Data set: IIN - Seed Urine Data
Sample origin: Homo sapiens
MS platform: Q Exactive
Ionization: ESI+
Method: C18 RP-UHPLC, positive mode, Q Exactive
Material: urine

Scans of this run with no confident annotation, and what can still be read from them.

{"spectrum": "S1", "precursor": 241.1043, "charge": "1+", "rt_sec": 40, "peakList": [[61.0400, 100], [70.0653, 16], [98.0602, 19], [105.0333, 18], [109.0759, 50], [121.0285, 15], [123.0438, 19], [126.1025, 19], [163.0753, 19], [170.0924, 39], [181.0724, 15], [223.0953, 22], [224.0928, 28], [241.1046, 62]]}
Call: Fragments with one fitting formula: 170.0924 C7H12N3O2+, 126.1025 C6H12N3+, 109.0759 C6H9N2+, 98.0602 C5H8NO+, 70.0653 C4H8N+. Formula candidates: C8H13N6O3+ (score 0.70, explains 73%). The first would be C8H12N6O3 as [M+H]+. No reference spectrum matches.

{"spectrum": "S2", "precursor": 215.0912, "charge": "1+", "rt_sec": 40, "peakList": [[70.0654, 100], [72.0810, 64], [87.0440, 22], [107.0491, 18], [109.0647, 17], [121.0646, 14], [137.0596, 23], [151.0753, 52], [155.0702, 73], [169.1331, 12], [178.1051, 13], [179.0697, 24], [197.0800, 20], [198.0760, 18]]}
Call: Mass differences fit H2O to 197.0800, 2 H2O to 179.0697, C2H4O2 to 155.0702, CH2O2 + H2O to 151.0753. Fragments with one fitting formula: 155.0702 C8H11O3+, 107.0491 C7H7O+, 87.0440 C4H7O2+, 72.0810 C4H10N+, 70.0654 C4H8N+. Formula: undetermined. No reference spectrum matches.

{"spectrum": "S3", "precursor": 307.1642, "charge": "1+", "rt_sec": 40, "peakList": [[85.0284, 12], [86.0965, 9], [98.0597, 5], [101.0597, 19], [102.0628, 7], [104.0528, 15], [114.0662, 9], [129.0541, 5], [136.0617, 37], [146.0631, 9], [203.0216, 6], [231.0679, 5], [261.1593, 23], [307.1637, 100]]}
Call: Mass differences fit CH2O2 to 261.1593. Tentative composition C16H23N2O4+. A better scan would help confirm this. Estimated probability 0.62.

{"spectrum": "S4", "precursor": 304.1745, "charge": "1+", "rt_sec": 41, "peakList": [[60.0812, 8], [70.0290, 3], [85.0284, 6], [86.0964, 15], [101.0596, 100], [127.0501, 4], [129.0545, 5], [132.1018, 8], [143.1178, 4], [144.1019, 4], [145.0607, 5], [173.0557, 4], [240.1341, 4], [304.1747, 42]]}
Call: A weak lead: CAR 7:1;O2, C14H25NO6, [M+H]+. A better scan would help confirm this. Estimated probability 0.52.

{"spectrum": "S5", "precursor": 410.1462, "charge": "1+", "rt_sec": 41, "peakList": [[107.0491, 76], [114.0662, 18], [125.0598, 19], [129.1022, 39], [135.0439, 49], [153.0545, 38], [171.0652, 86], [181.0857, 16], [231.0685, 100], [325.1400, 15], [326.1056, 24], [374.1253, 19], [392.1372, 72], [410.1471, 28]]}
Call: Mass differences fit H2O to 392.1372, 2 H2O to 374.1253. Fragments with one fitting formula: 153.0545 C8H9O3+, 129.1022 C6H13N2O+, 125.0598 C7H9O2+, 114.0662 C4H8N3O+, 107.0491 C7H7O+. Formula candidates: C15H25N5NaO5S+ (score 0.11, explains 100%). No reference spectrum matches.

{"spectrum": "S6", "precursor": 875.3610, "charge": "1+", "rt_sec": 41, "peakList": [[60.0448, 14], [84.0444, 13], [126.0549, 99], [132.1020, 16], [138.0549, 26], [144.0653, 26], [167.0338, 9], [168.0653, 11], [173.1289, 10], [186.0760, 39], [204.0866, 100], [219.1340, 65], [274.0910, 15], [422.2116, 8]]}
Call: Tentative composition C34H59N4O22+. Estimated probability 0.68.

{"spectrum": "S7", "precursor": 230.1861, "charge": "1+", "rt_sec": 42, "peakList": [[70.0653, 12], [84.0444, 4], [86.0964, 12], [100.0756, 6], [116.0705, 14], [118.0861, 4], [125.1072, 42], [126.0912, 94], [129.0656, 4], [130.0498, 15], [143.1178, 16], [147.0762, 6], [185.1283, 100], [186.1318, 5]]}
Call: Mass differences fit C2H7N to 185.1283. Tentative composition C11H24N3O2+. Estimated probability 0.81.

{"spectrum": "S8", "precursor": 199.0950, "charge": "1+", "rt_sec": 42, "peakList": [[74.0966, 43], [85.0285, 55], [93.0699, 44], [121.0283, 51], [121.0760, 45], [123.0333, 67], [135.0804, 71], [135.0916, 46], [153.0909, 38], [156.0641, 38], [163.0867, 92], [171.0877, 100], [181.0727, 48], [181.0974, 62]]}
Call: Fragments with one fitting formula: 171.0877 C6H11N4O2+, 135.0916 C8H11N2+, 135.0804 C9H11O+, 121.0760 C7H9N2+, 85.0285 C4H5O2+. Formula: undetermined. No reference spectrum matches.

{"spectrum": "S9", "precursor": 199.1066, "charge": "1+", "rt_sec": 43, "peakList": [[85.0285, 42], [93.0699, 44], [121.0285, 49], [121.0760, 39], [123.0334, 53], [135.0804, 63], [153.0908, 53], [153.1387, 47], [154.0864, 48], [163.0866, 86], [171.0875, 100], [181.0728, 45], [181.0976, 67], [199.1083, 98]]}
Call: Mass differences fit 2 H2O to 163.0866, CH3NO to 154.0864. Fragments with one fitting formula: 171.0875 C6H11N4O2+, 154.0864 C8H12NO2+, 121.0760 C7H9N2+, 93.0699 C7H9+, 85.0285 C4H5O2+. Formula: undetermined. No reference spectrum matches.

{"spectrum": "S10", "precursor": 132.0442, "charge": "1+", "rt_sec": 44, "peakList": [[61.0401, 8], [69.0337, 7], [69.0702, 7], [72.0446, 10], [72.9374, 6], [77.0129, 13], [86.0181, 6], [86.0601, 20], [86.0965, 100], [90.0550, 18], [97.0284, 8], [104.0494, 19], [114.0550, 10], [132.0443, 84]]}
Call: Mass differences fit CO to 104.0494. Composition C8H6NO+; not identified further. This ion alone may not settle the call. Some main peaks are unassigned, so the spectrum may be mixed.

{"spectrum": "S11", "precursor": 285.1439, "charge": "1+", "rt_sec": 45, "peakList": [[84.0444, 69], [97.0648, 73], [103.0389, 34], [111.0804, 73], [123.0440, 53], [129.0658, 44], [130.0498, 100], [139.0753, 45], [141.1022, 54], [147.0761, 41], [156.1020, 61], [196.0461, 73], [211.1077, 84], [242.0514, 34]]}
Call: Mass differences fit C5H7NO3 to 156.1020. Tentative composition C13H21N2O5+. Estimated probability 0.56.

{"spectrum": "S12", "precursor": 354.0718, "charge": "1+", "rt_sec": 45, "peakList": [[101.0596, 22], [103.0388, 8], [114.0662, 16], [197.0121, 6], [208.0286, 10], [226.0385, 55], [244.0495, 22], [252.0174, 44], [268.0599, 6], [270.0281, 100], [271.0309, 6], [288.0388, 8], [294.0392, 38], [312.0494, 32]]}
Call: Fragments with one fitting formula: 114.0662 C4H8N3O+, 103.0388 C4H7O3+, 101.0596 C5H9O2+. Formula: undetermined. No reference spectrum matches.

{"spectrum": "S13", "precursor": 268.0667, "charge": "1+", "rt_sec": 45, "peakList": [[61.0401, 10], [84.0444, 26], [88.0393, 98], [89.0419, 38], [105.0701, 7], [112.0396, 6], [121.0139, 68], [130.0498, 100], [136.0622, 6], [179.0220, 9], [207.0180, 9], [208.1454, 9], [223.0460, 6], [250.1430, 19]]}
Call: [M+H]+ of C9H17NO4S2; a weak lead is CSCCCS(=O)CC(NC(C)=O)C(=O)O or something close to it. Likely class: Carboxylic acids and derivatives. Estimated probability 0.50.
Possible structures for C9H17NO4S2 [M+H]+ (probability): CSCCCS(=O)CC(NC(C)=O)C(=O)O (0.35); none of these (0.65)

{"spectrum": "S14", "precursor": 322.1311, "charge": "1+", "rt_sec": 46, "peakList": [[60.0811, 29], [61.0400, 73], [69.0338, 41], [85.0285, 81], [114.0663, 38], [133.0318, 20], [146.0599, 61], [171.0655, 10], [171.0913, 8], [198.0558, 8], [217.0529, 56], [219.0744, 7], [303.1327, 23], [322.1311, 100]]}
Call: Fragments with one fitting formula: 171.0913 C11H11N2+, 114.0663 C4H8N3O+, 85.0285 C4H5O2+, 69.0338 C4H5O+, 60.0811 C3H10N+. Formula: undetermined. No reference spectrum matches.

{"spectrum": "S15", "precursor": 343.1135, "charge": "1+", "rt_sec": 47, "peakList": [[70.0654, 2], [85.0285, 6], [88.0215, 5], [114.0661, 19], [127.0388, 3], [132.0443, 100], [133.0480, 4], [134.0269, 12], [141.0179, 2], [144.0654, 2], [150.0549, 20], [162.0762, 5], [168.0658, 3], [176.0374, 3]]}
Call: C14H19N2O8+; most likely C14H15NO8 as [M+NH4]+. No structure assigned. Likely class: Organooxygen compounds. Estimated probability 0.82.
Possible structures for C14H15NO8 [M+NH4]+ (probability): O=C1Nc2ccccc2C1OC1OC(C(=O)O)C(O)C(O)C1O (in silico) (0.15); none of these (0.85)

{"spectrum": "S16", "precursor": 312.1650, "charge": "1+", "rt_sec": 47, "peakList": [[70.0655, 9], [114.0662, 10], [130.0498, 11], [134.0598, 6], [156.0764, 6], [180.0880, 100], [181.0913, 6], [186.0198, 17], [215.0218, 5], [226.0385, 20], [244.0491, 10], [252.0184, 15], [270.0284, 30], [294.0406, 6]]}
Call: Fragments with one fitting formula: 156.0764 C6H10N3O2+, 114.0662 C4H8N3O+, 70.0655 C4H8N+. Formula: undetermined. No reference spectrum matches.

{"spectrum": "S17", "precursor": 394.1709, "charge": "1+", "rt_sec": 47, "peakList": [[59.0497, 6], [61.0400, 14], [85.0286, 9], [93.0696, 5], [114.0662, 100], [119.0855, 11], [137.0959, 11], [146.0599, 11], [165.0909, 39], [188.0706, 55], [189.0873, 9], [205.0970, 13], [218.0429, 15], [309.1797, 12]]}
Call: Fragments with one fitting formula: 137.0959 C9H13O+, 119.0855 C9H11+, 114.0662 C4H8N3O+, 85.0286 C4H5O2+, 59.0497 C3H7O+. Formula: undetermined. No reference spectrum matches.

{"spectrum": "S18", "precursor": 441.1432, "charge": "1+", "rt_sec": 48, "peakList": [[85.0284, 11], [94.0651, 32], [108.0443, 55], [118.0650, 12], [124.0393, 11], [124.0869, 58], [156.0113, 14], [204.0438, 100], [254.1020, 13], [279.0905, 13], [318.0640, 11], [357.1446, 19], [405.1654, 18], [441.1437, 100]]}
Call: Mass differences fit C6H10O5 to 279.0905. Likely Cc1cc(C)nc(NS(=O)(=O)c2ccc(NC3OC(CO)C(O)C(O)C3O)cc2)n1 (C18H24N4O7S, [M+H]+). Estimated probability 0.71.
Possible structures for C18H24N4O7S [M+H]+ (probability): Cc1cc(C)nc(NS(=O)(=O)c2ccc(NC3OC(CO)C(O)C(O)C3O)cc2)n1 (0.71); none of these (0.29)

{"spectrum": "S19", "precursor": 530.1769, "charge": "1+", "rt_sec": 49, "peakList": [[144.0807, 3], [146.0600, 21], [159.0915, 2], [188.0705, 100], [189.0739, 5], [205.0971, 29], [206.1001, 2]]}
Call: Formula candidates: C25H28N3O10+ (score 0.10, explains 95%). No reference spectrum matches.

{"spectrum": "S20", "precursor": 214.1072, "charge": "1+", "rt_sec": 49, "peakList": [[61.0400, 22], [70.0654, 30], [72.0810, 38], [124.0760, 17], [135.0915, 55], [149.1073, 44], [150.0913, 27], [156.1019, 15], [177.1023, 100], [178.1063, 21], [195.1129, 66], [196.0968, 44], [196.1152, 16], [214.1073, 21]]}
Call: Mass differences fit H2O to 196.0968, CH2O2 + H2O to 150.0913. C10H16NO4+; most likely C10H15NO4 as [M+H]+. No structure assigned.

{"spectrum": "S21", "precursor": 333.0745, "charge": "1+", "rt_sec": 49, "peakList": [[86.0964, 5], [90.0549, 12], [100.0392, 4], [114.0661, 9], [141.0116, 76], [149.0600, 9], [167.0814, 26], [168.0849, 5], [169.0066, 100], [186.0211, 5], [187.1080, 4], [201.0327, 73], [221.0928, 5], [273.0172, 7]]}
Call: Mass differences fit C5H8O4 to 201.0327. [M+H]+ of C12H16N2O7S; a weak lead is COC(=O)Cc1cn(C2OC(CO)C(O)C2O)c(=S)[nH]c1=O or something close to it. Likely class: Pyrimidine nucleosides. Estimated probability 0.51.
Possible structures (probability): COC(=O)Cc1cn(C2OC(CO)C(O)C2O)c(=S)[nH]c1=O as [M+H]+ (0.38); COC(=O)Cc1cn(C2OC(CO)C(O)C2O)c(=O)[nH]c1=S as [M+H]+ (0.07); COC(=O)CSc1[nH]c(=O)cc[n+]1C1OC(CO)C(O)C1O as [M+H]+ (0.04); none of these (0.51)

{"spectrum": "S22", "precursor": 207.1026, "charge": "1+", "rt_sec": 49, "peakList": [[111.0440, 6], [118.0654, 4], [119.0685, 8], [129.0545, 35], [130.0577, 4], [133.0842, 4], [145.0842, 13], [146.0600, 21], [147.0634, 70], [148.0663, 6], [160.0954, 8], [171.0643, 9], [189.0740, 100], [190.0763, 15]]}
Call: Fragments with one fitting formula: 129.0545 C6H9O3+, 111.0440 C6H7O2+. Formula: undetermined. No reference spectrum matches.

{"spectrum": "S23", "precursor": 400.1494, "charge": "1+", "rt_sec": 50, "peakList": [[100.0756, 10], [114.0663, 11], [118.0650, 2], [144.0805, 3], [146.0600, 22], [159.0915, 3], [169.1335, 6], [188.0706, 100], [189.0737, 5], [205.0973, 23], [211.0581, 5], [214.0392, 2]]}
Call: Fragments with one fitting formula: 169.1335 C9H17N2O+, 114.0663 C4H8N3O+, 100.0756 C5H10NO+. Formula candidates: C20H22N3O6+ (score 0.81, explains 95%). The first would be C20H21N3O6 as [M+H]+. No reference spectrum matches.

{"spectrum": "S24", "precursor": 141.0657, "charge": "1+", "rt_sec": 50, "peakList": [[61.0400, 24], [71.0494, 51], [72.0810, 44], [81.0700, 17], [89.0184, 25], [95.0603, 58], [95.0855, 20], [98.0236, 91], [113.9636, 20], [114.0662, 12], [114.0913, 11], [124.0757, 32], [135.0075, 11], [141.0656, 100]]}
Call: Mass differences fit CH2O2 to 95.0603. C6H9N2O2+; most likely C6H8N2O2 as [M+H]+. No structure assigned.

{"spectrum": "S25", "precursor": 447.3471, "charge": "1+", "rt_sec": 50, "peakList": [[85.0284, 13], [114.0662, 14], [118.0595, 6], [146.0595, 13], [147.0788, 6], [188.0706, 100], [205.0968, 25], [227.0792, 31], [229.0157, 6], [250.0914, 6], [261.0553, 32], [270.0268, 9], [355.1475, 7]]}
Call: Fragments with one fitting formula: 114.0662 C4H8N3O+, 85.0284 C4H5O2+. Formula: undetermined. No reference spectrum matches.

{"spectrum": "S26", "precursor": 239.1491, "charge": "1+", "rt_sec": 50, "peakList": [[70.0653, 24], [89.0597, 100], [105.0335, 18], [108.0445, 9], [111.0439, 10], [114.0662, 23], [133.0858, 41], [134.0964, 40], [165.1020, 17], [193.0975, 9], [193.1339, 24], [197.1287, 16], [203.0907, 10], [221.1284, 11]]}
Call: Fragments with one fitting formula: 134.0964 C9H12N+, 133.0858 C6H13O3+, 114.0662 C4H8N3O+, 89.0597 C4H9O2+, 70.0653 C4H8N+. Formula: undetermined. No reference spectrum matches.

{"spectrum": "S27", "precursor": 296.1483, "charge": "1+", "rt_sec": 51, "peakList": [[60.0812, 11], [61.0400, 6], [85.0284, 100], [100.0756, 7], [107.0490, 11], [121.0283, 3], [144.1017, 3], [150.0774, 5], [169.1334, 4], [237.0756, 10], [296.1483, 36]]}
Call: Mass differences fit C3H9N to 237.0756. C15H22NO5+; most likely C15H21NO5 as [M+H]+. No structure assigned. Estimated probability 0.86.
Possible structures for C15H21NO5 [M+H]+ (probability): 4-hydroxyphenylacetoylcarnitine, C[N+](C)(C)CC(CC(=O)[O-])OC(=O)Cc1ccc(O)cc1 (0.26); none of these (0.74)

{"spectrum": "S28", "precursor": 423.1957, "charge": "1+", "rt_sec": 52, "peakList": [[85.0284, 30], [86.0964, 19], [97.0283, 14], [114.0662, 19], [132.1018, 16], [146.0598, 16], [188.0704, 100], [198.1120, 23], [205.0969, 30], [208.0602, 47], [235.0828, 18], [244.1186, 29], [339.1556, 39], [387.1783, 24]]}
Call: Fragments with one fitting formula: 132.1018 C6H14NO2+, 114.0662 C4H8N3O+, 97.0283 C5H5O2+, 86.0964 C5H12N+, 85.0284 C4H5O2+. Formula: undetermined. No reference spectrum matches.

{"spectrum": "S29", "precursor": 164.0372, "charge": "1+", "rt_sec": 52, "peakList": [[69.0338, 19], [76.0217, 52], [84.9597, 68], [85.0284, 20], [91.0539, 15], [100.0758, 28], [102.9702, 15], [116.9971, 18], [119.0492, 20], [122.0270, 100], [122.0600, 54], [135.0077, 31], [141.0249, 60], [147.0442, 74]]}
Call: Mass differences fit C2H2O to 122.0270. C5H10NO3S+; most likely C5H9NO3S as [M+H]+. No structure assigned. Some main peaks are unassigned, so the spectrum may be mixed.
